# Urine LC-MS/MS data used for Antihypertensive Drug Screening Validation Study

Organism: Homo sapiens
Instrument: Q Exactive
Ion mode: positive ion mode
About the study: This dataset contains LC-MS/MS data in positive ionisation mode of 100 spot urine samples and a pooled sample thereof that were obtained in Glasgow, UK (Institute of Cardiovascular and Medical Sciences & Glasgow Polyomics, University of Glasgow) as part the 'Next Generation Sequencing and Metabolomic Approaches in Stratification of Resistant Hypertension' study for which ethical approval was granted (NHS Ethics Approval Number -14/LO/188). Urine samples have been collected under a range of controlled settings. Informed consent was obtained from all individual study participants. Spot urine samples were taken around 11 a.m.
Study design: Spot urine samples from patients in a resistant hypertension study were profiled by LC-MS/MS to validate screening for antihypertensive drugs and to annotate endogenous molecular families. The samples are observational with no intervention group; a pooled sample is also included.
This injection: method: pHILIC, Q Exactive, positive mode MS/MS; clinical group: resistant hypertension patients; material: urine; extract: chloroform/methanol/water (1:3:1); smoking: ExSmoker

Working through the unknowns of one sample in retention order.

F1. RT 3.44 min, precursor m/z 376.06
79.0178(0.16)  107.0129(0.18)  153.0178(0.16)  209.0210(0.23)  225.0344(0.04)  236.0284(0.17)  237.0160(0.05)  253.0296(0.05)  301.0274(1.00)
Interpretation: Small ions: 79.0178 C5H3O+.

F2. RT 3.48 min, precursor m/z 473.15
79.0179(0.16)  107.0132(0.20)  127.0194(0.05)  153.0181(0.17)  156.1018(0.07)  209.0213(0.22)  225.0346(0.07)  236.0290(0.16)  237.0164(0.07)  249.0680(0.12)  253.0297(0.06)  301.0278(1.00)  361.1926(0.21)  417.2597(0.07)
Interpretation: Small ions: 156.1018 C8H14NO2+, 79.0179 C5H3O+.

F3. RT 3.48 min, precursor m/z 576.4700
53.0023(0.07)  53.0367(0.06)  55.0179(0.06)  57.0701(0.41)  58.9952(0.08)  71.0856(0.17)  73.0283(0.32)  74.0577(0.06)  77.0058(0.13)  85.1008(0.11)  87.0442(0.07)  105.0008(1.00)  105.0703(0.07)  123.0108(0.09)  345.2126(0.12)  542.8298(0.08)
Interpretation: Small ions: 105.0703 C8H9+, 87.0442 C4H7O2+, 85.1008 C6H13+, 73.0283 C3H5O2+, 71.0856 C5H11+, 57.0701 C4H9+, 55.0179 C3H3O+.

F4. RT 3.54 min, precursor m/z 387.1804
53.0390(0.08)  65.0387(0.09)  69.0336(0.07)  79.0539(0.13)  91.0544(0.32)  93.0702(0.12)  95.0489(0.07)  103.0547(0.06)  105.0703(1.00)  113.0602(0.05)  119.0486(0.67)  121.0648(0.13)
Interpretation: Small ions: 121.0648 C8H9O+, 105.0703 C8H9+, 103.0547 C8H7+, 95.0489 C6H7O+, 93.0702 C7H9+, 91.0544 C7H7+, 79.0539 C6H7+, 69.0336 C4H5O+, 65.0387 C5H5+, 53.0390 C4H5+. Often a marker: 91.0544 (benzyl or tropylium); isomers are possible.

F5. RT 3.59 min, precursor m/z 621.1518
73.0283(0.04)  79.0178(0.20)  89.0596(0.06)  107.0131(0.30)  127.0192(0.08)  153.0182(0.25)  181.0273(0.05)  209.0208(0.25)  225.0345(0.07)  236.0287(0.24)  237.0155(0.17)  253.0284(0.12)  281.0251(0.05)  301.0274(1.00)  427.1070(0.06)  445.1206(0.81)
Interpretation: Small ions: 89.0596 C4H9O2+, 79.0178 C5H3O+.

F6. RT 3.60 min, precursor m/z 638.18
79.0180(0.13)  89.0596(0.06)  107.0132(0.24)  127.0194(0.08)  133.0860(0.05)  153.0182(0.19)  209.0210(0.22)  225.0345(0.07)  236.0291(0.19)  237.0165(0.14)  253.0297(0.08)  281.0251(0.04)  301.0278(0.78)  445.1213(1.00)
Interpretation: Small ions: 89.0596 C4H9O2+, 79.0180 C5H3O+.

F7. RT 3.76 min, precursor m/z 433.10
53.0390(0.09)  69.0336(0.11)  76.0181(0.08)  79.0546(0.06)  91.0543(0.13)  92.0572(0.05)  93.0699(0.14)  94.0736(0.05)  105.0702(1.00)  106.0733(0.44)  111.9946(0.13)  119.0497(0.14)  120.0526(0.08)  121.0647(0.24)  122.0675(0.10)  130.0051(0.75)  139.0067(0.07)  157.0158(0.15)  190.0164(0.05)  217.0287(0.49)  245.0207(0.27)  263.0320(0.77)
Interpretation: Small ions: 121.0647 C8H9O+, 105.0702 C8H9+, 93.0699 C7H9+, 91.0543 C7H7+, 79.0546 C6H7+, 69.0336 C4H5O+, 53.0390 C4H5+.

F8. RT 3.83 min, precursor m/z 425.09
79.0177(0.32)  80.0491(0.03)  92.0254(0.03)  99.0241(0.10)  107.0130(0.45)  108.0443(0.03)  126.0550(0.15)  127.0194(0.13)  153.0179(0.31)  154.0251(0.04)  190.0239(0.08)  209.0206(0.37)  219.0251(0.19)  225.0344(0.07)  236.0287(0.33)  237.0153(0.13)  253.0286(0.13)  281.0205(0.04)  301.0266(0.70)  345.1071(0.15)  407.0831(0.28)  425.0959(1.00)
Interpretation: Small ions: 126.0550 C6H8NO2+, 79.0177 C5H3O+.

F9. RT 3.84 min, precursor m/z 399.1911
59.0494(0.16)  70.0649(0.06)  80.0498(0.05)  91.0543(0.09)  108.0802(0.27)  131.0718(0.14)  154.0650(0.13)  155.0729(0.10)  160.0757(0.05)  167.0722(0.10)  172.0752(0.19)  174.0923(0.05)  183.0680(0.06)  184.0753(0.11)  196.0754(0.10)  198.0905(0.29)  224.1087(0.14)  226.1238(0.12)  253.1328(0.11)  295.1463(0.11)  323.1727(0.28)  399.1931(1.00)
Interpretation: Small ions: 172.0752 C11H10NO+, 91.0543 C7H7+, 80.0498 C5H6N+, 70.0649 C4H8N+, 59.0494 C3H7O+. Often a marker: 91.0543 (benzyl or tropylium), 70.0649 (proline immonium); isomers are possible.

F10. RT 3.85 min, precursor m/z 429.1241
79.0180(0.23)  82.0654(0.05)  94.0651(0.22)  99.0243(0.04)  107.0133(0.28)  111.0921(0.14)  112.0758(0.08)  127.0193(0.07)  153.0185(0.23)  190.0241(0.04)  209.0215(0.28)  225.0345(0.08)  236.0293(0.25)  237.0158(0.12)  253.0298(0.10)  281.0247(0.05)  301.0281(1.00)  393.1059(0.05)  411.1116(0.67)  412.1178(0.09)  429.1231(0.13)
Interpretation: Small ions: 112.0758 C6H10NO+, 111.0921 C6H11N2+, 94.0651 C6H8N+, 82.0654 C5H8N+, 79.0180 C5H3O+.

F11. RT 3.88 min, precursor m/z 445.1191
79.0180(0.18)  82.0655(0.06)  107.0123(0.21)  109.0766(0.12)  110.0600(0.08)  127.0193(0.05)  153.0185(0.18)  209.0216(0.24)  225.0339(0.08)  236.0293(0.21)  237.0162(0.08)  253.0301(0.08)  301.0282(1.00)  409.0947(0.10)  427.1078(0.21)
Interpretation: Small ions: 110.0600 C6H8NO+, 82.0655 C5H8N+, 79.0180 C5H3O+.

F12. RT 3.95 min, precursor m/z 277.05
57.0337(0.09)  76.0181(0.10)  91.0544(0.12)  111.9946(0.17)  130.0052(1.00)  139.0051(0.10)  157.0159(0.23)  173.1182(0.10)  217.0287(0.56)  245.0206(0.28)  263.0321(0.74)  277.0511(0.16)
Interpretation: Small ions: 91.0544 C7H7+, 57.0337 C3H5O+.

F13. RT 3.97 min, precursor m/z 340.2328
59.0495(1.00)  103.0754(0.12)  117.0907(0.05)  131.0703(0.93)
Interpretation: Small ions: 131.0703 C6H11O3+, 103.0754 C5H11O2+, 59.0495 C3H7O+.

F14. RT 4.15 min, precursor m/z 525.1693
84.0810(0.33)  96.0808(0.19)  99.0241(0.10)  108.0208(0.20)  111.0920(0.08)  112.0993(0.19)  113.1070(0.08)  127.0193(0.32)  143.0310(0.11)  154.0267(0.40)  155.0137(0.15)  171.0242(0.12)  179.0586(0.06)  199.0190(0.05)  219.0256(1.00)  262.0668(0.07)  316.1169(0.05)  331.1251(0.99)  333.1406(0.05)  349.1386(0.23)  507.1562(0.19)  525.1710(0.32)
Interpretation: Small ions: 113.1070 C6H13N2+, 111.0920 C6H11N2+, 96.0808 C6H10N+, 84.0810 C5H10N+. Often a marker: 84.0810 (lysine or pipecolate immonium); isomers are possible.

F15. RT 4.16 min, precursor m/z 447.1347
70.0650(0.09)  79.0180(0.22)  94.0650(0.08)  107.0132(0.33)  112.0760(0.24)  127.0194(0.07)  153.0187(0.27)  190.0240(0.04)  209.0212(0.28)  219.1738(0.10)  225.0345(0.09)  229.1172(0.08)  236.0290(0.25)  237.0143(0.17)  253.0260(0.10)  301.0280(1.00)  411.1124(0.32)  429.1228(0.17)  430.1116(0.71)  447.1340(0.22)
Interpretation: Small ions: 112.0760 C6H10NO+, 94.0650 C6H8N+, 79.0180 C5H3O+, 70.0650 C4H8N+.

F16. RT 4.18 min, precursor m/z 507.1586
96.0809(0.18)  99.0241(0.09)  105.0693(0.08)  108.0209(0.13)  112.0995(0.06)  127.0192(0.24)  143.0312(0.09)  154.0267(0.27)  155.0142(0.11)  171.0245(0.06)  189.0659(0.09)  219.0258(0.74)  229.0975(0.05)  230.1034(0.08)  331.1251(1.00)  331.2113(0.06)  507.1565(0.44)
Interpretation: Small ions: 105.0693 C8H9+, 96.0809 C6H10N+.

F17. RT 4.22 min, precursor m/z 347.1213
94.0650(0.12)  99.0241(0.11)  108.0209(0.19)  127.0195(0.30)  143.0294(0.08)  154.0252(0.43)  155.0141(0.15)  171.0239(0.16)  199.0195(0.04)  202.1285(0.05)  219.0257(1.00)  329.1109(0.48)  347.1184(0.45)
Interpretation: Small ions: 94.0650 C6H8N+.

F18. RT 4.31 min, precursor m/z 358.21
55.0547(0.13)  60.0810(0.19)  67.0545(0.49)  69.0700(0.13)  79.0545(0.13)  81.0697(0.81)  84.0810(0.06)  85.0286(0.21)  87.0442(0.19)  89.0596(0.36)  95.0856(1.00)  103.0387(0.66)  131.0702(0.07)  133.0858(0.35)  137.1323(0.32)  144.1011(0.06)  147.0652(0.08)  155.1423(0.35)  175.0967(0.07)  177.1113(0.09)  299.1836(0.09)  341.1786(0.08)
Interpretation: Small ions: 147.0652 C6H11O4+, 137.1323 C10H17+, 133.0858 C6H13O3+, 131.0702 C6H11O3+, 103.0387 C4H7O3+, 95.0856 C7H11+, 89.0596 C4H9O2+, 87.0442 C4H7O2+, 85.0286 C4H5O2+, 84.0810 C5H10N+, 81.0697 C6H9+, 79.0545 C6H7+, 69.0700 C5H9+, 67.0545 C5H7+, 60.0810 C3H10N+, 55.0547 C4H7+. Often a marker: 133.0858 (polyethylene glycol unit), 89.0596 (polyethylene glycol unit), 85.0286 (the acylcarnitine marker); isomers are possible.

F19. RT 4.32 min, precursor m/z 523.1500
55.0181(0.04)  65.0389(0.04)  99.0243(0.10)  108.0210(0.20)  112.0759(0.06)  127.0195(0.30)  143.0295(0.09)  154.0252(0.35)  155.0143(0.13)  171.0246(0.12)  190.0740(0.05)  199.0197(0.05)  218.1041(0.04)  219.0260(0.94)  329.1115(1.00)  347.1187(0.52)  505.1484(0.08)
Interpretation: Small ions: 112.0759 C6H10NO+.

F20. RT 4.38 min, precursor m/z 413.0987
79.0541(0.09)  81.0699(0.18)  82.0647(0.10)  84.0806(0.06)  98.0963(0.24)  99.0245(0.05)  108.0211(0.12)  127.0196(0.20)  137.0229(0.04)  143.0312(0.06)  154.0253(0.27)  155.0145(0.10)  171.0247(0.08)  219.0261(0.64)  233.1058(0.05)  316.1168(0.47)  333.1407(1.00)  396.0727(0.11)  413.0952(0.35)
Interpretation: Small ions: 98.0963 C6H12N+, 84.0806 C5H10N+, 82.0647 C5H8N+, 81.0699 C6H9+, 79.0541 C6H7+.

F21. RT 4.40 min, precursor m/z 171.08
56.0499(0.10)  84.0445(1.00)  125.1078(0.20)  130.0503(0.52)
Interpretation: Unknown.

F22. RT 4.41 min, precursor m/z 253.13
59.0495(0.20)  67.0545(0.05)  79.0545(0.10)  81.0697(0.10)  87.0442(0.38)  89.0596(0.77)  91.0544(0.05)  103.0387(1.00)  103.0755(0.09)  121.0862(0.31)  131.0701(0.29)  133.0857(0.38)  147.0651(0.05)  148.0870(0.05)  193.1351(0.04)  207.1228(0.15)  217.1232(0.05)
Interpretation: Small ions: 148.0870 C8H10N3+, 133.0857 C6H13O3+, 131.0701 C6H11O3+, 121.0862 C5H13O3+, 103.0755 C5H11O2+, 103.0387 C4H7O3+, 89.0596 C4H9O2+, 87.0442 C4H7O2+, 81.0697 C6H9+, 79.0545 C6H7+, 59.0495 C3H7O+. Often a marker: 133.0857 (polyethylene glycol unit), 89.0596 (polyethylene glycol unit); isomers are possible.
